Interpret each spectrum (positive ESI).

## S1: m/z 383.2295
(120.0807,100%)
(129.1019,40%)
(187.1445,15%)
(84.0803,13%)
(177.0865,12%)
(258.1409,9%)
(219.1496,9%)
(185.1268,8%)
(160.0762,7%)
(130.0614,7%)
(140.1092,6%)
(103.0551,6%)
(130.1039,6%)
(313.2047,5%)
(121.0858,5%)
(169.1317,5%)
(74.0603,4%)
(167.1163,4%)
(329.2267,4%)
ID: Ion formula probably C18H31N4O5+. Another ion of the same compound would help confirm this. Estimated probability 0.60. Elutes at 3.3 min.

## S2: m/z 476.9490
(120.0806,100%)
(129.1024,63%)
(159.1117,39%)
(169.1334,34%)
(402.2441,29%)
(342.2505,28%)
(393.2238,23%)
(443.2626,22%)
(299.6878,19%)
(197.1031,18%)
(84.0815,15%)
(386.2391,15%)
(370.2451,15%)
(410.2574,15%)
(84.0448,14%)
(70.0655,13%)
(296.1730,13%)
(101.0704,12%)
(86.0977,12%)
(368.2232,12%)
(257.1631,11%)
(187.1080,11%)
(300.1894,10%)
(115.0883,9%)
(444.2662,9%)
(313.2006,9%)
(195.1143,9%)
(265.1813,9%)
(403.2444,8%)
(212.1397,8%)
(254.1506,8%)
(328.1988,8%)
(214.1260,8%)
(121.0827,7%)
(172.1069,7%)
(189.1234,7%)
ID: By mass alone: 169.1334 C9H17N2O+, 129.1024 C6H13N2O+, 120.0806 C8H10N+. Elutes at 4.0 min.

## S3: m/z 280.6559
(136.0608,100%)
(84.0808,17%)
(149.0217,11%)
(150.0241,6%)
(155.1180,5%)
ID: No confident match or formula. Elutes at 0.4 min.

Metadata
Source given for the study: food metagenome
Acquired on: maXis
Material: food
Method: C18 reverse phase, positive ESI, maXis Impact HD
Extract: ethanol-water
Title: GFOP - Food - Plate1-26;28
Tags: Food, Global FoodOmics, GFOP, Beverage
Repository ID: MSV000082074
